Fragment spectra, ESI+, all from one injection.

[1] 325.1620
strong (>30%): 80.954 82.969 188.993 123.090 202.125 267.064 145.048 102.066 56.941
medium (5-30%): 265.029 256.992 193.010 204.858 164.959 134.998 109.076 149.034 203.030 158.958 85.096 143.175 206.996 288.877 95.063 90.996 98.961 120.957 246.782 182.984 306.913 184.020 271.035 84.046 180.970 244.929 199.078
No annotation. Retention 9.1 min.

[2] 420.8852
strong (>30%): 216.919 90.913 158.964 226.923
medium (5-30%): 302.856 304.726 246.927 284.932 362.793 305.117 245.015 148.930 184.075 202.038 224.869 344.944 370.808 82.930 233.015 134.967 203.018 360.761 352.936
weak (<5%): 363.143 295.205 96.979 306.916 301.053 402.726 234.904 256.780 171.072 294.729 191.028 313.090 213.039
Reads as inorganic or metal-containing ion. (p = 0.65). Retention 9.1 min.

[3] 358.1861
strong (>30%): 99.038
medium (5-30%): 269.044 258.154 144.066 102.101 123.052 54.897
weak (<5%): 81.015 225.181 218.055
The ion is C17H28NO7+. This scan alone may not settle the call. Much of the strong signal is not assigned to this ion. Retention 9.1 min.

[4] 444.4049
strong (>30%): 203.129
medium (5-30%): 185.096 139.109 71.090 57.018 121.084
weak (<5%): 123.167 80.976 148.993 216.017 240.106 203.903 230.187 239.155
Ion formula probably C26H54NO4+. Retention 9.1 min.

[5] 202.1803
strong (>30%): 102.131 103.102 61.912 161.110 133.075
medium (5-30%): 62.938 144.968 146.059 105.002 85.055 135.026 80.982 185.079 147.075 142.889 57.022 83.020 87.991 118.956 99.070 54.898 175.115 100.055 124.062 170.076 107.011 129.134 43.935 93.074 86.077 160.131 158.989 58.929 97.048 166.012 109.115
Ion formula probably C11H24NO2+. Much of the strong signal is not assigned to this ion. Retention 9.1 min.

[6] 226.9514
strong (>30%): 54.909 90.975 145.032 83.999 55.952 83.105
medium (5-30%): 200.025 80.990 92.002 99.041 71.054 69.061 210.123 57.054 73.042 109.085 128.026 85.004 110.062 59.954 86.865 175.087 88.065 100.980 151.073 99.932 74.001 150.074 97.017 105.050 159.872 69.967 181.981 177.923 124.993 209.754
Reads as inorganic or metal-containing ion. This scan alone may not settle the call. (p = 0.78). Retention 9.1 min.

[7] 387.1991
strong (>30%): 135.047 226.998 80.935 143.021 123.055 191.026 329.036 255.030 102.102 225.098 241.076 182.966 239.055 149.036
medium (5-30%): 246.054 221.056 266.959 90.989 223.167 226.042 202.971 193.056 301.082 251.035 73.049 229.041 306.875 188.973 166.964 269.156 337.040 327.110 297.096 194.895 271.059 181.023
Unassigned. Retention 9.1 min.

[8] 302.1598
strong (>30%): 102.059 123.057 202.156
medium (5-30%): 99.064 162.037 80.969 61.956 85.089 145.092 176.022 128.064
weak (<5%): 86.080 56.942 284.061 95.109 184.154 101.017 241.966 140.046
The ion is C14H24NO6+. This scan alone may not settle the call. Much of the strong signal is not assigned to this ion. Retention 9.1 min.

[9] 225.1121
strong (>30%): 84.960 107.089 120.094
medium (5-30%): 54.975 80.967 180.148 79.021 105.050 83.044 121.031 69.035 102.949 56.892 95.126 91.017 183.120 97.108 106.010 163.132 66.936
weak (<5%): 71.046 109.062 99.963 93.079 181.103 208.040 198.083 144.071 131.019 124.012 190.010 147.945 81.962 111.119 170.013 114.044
The ion is C12H17O4+. This scan alone may not settle the call. Much of the strong signal is not assigned to this ion. Retention 9.1 min.

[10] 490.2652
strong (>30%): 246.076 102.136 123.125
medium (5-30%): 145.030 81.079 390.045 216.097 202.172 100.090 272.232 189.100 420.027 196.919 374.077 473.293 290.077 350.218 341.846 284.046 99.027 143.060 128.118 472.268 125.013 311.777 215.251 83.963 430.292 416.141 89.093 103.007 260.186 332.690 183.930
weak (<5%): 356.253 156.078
Unassigned. Retention 9.1 min.

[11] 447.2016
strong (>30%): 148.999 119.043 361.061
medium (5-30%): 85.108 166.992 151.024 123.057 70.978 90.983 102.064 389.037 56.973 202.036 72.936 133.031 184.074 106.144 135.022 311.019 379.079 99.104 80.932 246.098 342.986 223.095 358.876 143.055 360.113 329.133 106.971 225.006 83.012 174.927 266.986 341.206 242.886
Ion formula probably C24H31O8+. This scan alone may not settle the call. Much of the strong signal is not assigned to this ion. Retention 9.1 min.

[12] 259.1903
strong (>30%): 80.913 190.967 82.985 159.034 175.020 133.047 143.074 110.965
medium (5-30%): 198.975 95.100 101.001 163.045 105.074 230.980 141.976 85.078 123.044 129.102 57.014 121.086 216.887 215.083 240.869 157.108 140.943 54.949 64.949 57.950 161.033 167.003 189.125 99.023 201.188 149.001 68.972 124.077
No annotation. Retention 9.1 min.

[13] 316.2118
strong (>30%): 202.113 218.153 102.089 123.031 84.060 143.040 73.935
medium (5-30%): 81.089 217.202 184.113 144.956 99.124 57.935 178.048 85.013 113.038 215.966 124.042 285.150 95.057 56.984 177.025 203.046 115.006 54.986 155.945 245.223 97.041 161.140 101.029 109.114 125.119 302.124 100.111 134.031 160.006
Ion formula probably C16H30NO5+. Much of the strong signal is not assigned to this ion. Retention 9.1 min.

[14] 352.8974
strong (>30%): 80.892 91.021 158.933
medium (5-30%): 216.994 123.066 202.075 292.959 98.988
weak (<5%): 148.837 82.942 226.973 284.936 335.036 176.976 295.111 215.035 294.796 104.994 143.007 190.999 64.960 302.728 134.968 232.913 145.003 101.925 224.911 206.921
Reads as inorganic or metal-containing ion. This scan alone may not settle the call. (p = 0.78). Retention 9.1 min.

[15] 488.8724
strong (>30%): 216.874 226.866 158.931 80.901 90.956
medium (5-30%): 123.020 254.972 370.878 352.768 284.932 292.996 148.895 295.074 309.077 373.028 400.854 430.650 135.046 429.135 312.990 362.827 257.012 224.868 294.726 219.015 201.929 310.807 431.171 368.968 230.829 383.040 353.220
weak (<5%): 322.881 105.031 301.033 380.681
Reads as inorganic or metal-containing ion. (p = 0.65). Retention 9.1 min.

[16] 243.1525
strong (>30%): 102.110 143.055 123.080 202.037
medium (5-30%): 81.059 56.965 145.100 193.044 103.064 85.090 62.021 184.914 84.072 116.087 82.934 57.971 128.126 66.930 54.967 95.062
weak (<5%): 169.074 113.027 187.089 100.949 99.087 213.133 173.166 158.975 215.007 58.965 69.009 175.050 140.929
Ion formula probably C12H23N2OS+. This scan alone may not settle the call. Much of the strong signal is not assigned to this ion. Retention 9.1 min.

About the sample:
Organism or sample type: Homo sapiens
Instrument: Orbitrap Eclipse
Study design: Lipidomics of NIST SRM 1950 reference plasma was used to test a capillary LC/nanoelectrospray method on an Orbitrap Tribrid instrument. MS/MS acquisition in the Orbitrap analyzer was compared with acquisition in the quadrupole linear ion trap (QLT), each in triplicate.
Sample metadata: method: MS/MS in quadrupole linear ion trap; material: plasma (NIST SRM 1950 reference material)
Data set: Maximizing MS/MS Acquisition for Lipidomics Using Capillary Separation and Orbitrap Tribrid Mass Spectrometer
Tags: lipidomics, nanoLC, tribrid instrument
